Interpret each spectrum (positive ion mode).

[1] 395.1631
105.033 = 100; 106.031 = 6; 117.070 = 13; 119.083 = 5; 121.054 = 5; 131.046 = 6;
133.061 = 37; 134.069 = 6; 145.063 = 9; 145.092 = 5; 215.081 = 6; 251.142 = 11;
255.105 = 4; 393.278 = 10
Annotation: Low-mass fragments fit 117.070 C9H9+. Candidate ion formulas, none certain: C19H27N2O5S+, score 0.15. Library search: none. Elutes at 6.8 min.

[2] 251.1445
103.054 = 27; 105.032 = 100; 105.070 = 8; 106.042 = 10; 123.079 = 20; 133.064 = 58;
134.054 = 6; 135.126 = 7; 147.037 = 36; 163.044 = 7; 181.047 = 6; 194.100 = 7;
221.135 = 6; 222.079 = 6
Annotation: Low-mass fragments fit 105.070 C8H9+, 103.054 C8H7+. No formula scored well. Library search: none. Elutes at 6.8 min.

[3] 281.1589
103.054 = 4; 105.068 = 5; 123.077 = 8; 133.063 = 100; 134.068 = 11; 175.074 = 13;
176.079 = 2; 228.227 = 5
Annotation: Candidate ion formulas, none certain: C12H25O7+, score 0.50. The first would be C12H24O7 as [M+H]+. Under C12H25O7+: fragment formulas: 133.063 C9H9O+, 105.068 C8H9+. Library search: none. Elutes at 7.4 min.

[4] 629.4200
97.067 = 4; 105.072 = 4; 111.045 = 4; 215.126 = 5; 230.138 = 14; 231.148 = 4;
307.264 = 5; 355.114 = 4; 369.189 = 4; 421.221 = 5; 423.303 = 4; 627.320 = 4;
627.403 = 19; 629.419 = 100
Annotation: No formula scored well. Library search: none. Elutes at 6.3 min.

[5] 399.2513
98.984 = 75 H4O4P+; 101.094 = 17; 103.054 = 3; 124.999 = 12 C2H6O4P+; 133.965 = 4; 143.010 = 66 C2H8O5P+;
144.015 = 7; 173.127 = 3; 199.073 = 100; 200.078 = 7; 225.085 = 3; 243.101 = 6;
299.166 = 10; 359.194 = 3
Annotation: Likely Tri(butoxyethyl)phosphate, CCCCOCCOP(=O)(OCCOCCCC)OCCOCCCC (C18H39O7P, [M+H]+). Likely class: Organic phosphoric acids and derivatives. Confidence 0.85. Elutes at 6.3 min.
Ranked candidates for C18H39O7P [M+H]+: Tri(butoxyethyl)phosphate, CCCCOCCOP(=O)(OCCOCCCC)OCCOCCCC, p=0.85; other, p=0.15

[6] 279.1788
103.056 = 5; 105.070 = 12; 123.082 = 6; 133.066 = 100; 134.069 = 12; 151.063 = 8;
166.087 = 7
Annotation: Low-mass fragments fit 105.070 C8H9+. Candidate ion formulas, none certain: C13H27O6+, score 0.36. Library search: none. Elutes at 7.3 min.

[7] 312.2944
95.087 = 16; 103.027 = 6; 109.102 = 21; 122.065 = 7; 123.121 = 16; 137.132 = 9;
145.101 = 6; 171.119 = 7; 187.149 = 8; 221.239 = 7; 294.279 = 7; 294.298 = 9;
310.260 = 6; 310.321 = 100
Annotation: Low-mass fragments fit 109.102 C8H13+. No formula scored well. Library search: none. Elutes at 7.3 min.

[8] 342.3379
95.089 = 9; 97.101 = 7 C7H13+; 109.098 = 14; 123.119 = 8; 170.153 = 8 C10H20NO+; 198.187 = 10;
212.203 = 7; 240.233 = 12 C15H30NO+; 256.259 = 7; 270.276 = 47; 271.282 = 16; 296.292 = 14 C19H38NO+;
324.323 = 100 C21H42NO+; 325.327 = 30
Annotation: Likely formula C21H43NO2 ([M+H]+, ion C21H44NO2+). Confidence 0.76. Elutes at 7.5 min.

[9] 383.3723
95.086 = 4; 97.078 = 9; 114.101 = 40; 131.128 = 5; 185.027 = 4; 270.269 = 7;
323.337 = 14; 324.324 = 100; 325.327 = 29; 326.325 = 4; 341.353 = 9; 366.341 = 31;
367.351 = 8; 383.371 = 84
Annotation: The ion is C22H47N4O+. A better scan would help confirm this. Elutes at 6.3 min.

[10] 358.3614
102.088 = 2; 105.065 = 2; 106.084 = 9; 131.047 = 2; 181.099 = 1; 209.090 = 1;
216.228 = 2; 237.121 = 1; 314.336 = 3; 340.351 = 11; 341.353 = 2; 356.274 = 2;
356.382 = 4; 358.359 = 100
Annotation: Neutral losses: H2O to 340.351. Low-mass fragments fit 105.065 C3H9N2O2+. No formula scored well. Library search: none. Elutes at 6.6 min.

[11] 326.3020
95.085 = 93 C7H11+; 96.090 = 10; 97.098 = 19; 98.105 = 10; 109.101 = 100 C8H13+; 110.101 = 18;
119.085 = 10 C9H11+; 123.116 = 48 C9H15+; 124.120 = 11; 127.093 = 11; 169.135 = 12; 240.225 = 10;
308.290 = 16; 311.284 = 12
Annotation: Likely formula C20H39NO2 ([M+H]+, ion C20H40NO2+). A better scan would help confirm this. Confidence 0.77. Elutes at 7.6 min.

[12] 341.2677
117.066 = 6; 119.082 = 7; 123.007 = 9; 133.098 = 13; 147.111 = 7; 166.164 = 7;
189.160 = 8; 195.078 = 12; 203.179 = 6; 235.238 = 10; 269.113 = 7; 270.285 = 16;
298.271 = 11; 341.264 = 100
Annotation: No formula scored well. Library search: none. Elutes at 6.8 min.

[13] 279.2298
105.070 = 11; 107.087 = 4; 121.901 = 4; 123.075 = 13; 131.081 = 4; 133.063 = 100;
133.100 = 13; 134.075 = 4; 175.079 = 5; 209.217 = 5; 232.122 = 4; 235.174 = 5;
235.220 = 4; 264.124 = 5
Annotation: Low-mass fragments fit 105.070 C8H9+. Candidate ion formulas, none certain: C18H31O2+, score 0.17. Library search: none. Elutes at 6.2 min.

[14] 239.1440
103.059 = 17; 104.056 = 6; 105.069 = 78 C8H9+; 106.070 = 6; 115.049 = 11; 117.069 = 11 C9H9+;
119.085 = 100 C9H11+; 120.090 = 13; 131.087 = 9; 133.062 = 24; 165.068 = 11 C13H9+; 167.056 = 7;
192.092 = 8; 221.128 = 11
Annotation: Likely formula C17H18O ([M+H]+, ion C17H19O+). Confidence 0.82. Elutes at 6.4 min.

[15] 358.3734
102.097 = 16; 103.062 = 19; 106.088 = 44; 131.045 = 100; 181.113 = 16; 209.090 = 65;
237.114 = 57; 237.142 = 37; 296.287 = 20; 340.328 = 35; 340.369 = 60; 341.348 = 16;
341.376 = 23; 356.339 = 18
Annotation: Neutral losses: NH3 to 341.348. No formula scored well. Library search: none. Elutes at 6.7 min.

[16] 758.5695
133.084 = 4 C6H13O3+; 177.110 = 2; 283.260 = 100 C18H35O2+; 284.264 = 17
Annotation: [M+NH4]+ of C38H76O13; probably CCCCCCCCCCCCCCCC(=O)OCCOCCOCCOCCOCCOCCOCCOCCOCCOCCOCCO or a near isomer. Likely class: Fatty Acyls. Confidence 0.72. Elutes at 7.6 min.
Ranked candidates for C38H76O13 [M+NH4]+: CCCCCCCCCCCCCCCC(=O)OCCOCCOCCOCCOCCOCCOCCOCCOCCOCCOCCO, p=0.72; other, p=0.28

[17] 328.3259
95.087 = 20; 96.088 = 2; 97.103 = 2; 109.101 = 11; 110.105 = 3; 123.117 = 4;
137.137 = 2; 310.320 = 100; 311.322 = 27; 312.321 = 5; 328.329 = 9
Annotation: Low-mass fragments fit 109.101 C8H13+, 95.087 C7H11+. No formula scored well. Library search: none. Elutes at 7.3 min.

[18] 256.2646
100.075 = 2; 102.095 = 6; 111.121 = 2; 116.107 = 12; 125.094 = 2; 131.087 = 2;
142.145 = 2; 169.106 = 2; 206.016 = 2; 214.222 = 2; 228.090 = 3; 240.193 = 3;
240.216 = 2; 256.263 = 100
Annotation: Tentative composition C16H34NO+. A better scan would help confirm this. Elutes at 7.1 min.

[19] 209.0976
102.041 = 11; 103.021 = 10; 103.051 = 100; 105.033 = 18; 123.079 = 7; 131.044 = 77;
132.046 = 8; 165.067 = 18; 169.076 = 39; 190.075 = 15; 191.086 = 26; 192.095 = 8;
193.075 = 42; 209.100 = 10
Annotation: Tentative composition C15H13O+. Much of the strong signal is not assigned to this ion. Elutes at 5.7 min.

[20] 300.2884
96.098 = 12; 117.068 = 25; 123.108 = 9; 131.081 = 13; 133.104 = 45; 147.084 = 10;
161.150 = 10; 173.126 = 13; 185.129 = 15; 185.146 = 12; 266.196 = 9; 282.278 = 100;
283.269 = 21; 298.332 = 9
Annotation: Tentative composition C18H38NO2+. Much of the strong signal is not assigned to this ion. Elutes at 6.6 min.

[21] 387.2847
105.033 = 2 C7H5O+; 119.082 = 2 C4H11N2O2+; 133.065 = 2 C9H9O+; 133.095 = 2; 135.069 = 2; 135.118 = 2;
250.092 = 2; 298.353 = 3; 329.243 = 2 C17H33N2O4+; 333.128 = 2; 369.276 = 21 C20H37N2O4+; 370.277 = 4;
385.295 = 4; 387.284 = 100 C20H39N2O5+ (precursor)
Annotation: Tentative composition C20H39N2O5+. Confidence 0.57. Elutes at 6.9 min.
Ranked candidates for C20H38N2O5 [M+H]+: Neoenactin B2, CC(C)CCCCC(=O)CCCCCCC(=O)CCN(O)C(=O)C(N)CO, p=0.14; Neoenactin B1, CCC(C)CCCC(=O)CCCCCCC(=O)CCN(O)C(=O)C(N)CO, p=0.07; other, p=0.79

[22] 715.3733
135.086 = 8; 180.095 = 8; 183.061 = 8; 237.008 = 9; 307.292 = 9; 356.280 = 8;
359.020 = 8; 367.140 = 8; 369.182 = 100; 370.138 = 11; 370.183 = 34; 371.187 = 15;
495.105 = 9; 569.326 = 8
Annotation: No formula scored well. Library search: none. Elutes at 6.1 min.

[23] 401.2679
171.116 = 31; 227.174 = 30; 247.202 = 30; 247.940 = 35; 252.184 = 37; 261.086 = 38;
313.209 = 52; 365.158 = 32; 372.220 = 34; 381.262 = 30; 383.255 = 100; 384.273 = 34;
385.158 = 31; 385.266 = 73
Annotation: Tentative composition C25H37O4+. Elutes at 5.8 min.

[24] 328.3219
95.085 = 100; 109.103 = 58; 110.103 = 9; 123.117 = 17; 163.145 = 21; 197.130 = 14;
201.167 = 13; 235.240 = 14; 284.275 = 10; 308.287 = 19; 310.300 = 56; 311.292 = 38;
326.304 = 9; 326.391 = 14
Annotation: Tentative composition C20H42NO2+. Much of the strong signal is not assigned to this ion. Elutes at 7.5 min.

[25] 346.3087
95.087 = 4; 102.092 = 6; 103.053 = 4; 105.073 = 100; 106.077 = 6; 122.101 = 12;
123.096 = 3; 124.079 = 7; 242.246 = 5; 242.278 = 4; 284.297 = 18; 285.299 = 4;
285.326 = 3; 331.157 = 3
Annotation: Tentative composition C23H40NO+. Much of the strong signal is not assigned to this ion. Elutes at 7.8 min.

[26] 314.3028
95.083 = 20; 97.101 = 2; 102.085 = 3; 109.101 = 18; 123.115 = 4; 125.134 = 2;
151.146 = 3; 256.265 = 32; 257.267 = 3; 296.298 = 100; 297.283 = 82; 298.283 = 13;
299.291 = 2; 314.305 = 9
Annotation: Tentative composition C19H40NO2+. A better scan would help confirm this. Elutes at 7.1 min.

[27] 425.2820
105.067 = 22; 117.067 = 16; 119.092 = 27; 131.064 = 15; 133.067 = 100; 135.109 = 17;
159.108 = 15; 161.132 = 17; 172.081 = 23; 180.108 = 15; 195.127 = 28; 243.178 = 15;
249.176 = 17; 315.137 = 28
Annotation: Low-mass fragments fit 161.132 C12H17+. No formula scored well. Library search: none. Elutes at 7.5 min.

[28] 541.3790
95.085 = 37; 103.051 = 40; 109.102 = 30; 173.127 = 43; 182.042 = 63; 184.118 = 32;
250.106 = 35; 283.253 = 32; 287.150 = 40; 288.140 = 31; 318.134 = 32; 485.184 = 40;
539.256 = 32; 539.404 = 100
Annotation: Low-mass fragments fit 109.102 C8H13+. No formula scored well. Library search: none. Elutes at 7.3 min.

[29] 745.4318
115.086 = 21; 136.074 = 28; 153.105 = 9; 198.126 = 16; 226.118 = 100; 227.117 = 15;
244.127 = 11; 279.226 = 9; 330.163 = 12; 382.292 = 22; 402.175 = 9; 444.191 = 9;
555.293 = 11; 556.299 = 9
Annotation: Low-mass fragments fit 115.086 C5H11N2O+. No formula scored well. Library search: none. Elutes at 6.2 min.

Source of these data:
Sample origin: Actinomycetes
Study design: Actinomycete strains were extracted with different solvents and profiled by LC-MS/MS to mine peptides and other novel compounds. The design compares extracts of several strains and extraction fractions.
Study: T ISH SEVEN STRAIN MODELLING
MassIVE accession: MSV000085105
